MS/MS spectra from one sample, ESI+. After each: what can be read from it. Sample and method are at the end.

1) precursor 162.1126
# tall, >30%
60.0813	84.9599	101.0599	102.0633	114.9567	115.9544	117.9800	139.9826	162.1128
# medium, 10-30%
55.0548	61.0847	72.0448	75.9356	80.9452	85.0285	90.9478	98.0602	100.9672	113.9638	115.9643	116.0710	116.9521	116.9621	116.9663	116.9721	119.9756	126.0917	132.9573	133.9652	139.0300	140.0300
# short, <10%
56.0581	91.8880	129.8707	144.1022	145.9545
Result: Mass differences fit H2O to 144.1022, 2 H2O to 126.0917, C2H6O to 116.0710. Ion formula probably C7H16NO3+. This scan alone may not settle the call. RT 17 s.

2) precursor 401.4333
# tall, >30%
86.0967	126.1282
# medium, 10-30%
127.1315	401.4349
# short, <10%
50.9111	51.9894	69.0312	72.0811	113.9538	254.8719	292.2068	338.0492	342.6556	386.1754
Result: By mass alone: 126.1282 C8H16N+, 86.0967 C5H12N+, 72.0811 C4H10N+. RT 132 s.

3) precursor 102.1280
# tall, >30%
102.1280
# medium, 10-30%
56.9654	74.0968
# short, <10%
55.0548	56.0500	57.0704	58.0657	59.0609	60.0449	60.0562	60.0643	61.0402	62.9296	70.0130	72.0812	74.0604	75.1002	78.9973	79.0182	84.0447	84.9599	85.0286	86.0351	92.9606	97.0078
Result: Mass differences fit C2H4 to 74.0968, C2H7N to 57.0704. Likely formula C6H15N ([M+H]+, ion C6H16N+). RT 172 s.

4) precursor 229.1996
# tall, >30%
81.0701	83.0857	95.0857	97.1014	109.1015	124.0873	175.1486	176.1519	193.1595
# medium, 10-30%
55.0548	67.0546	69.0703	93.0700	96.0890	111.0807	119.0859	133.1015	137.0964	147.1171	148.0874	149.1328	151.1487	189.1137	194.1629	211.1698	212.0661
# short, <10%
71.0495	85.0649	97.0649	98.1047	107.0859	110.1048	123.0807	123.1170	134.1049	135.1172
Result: Composition C13H26NO2+; not identified further. What was isolated is the M+1 isotope of that ion. RT 243 s.

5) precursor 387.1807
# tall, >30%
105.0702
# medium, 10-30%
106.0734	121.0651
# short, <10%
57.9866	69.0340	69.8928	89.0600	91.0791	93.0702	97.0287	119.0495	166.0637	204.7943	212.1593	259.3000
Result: Tentatively Cc1ccc(C2OC3COC(c4ccc(C)cc4)OC3C(C(O)CO)O2)cc1 (C22H26O6, [M+H]+). RT 266 s.
Ranked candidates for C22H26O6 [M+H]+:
Cc1ccc(C2OC3COC(c4ccc(C)cc4)OC3C(C(O)CO)O2)cc1: 0.51
Cc1ccc(C2OCC(C3OC(c4ccc(C)cc4)OC3C(O)CO)O2)cc1: 0.05
Cc1ccc(C2OCC(C(O)C(O)C3COC(c4ccc(C)cc4)O3)O2)cc1: 0.04
not listed: 0.40

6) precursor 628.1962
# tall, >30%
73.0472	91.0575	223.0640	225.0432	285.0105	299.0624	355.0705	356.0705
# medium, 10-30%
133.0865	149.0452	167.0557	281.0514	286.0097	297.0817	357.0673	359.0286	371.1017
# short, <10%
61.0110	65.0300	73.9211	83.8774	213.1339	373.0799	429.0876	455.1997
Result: By mass alone: 149.0452 C5H9O5+, 133.0865 C6H13O3+. RT 438 s.

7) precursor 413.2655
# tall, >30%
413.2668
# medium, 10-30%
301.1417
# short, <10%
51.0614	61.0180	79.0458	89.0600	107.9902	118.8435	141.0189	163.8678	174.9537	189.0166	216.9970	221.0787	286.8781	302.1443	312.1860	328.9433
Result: Tentatively Diisooctyl phthalate, CC(C)CCCCCOC(=O)c1ccccc1C(=O)OCCCCCC(C)C or a related isomer (C24H38O4, [M+Na]+). This scan alone may not settle the call. RT 446 s.
Ranked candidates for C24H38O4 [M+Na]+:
Dioctyl Phthalate, CCCCCCCCOC(=O)c1ccccc1C(=O)OCCCCCCCC: 0.30
Diisooctyl phthalate, CC(C)CCCCCOC(=O)c1ccccc1C(=O)OCCCCCC(C)C: 0.22
CCCCCCC(C)OC(=O)c1ccccc1C(=O)OC(C)CCCCCC: 0.04
not listed: 0.44

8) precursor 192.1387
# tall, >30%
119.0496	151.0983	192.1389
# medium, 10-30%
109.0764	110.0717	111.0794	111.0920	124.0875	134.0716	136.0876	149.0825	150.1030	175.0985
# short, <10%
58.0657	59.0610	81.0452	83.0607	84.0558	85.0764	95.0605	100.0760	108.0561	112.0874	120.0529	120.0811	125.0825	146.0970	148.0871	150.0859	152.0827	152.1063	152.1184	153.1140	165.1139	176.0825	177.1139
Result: Composition C12H18NO+; not identified further. RT 453 s.

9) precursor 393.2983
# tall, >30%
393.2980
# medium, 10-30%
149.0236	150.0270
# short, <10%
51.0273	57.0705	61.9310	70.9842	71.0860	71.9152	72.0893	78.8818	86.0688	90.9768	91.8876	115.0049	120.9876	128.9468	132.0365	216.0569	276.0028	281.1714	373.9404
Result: Composition C22H42NaO4+; not identified further. This scan alone may not settle the call. RT 454 s.

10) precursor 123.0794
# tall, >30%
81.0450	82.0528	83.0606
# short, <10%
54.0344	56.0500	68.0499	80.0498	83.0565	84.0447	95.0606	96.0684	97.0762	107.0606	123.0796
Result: By mass alone: 107.0606 C6H7N2+, 83.0606 C4H7N2+, 81.0450 C4H5N2+, 54.0344 C3H4N+. RT 486 s.

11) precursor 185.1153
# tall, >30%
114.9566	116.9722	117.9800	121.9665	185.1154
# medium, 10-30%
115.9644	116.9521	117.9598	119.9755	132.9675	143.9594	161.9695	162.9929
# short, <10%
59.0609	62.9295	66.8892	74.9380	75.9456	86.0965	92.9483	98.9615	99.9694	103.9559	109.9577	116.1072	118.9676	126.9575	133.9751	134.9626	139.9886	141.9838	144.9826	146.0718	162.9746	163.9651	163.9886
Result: By mass alone: 116.1072 C6H14NO+. RT 491 s.

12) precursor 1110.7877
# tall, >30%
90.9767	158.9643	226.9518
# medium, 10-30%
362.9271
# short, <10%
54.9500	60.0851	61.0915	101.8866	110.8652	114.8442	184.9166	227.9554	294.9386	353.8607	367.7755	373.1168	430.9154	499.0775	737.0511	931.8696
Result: Likely salt cluster ion: C16H12O28F6Na15+. RT 497 s.

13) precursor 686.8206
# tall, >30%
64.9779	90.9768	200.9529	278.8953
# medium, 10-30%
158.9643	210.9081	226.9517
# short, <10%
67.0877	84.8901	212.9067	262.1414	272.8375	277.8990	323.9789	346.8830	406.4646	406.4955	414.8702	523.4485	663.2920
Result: Likely inorganic or metal-containing ion. RT 502 s.

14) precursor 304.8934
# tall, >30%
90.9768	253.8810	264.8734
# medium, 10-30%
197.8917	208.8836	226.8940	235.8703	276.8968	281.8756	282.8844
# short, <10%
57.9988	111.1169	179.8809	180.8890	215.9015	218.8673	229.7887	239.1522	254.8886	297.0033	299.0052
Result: Likely inorganic or metal-containing ion. RT 594 s.

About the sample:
MS platform: Q Exactive
Run type: blank
Method: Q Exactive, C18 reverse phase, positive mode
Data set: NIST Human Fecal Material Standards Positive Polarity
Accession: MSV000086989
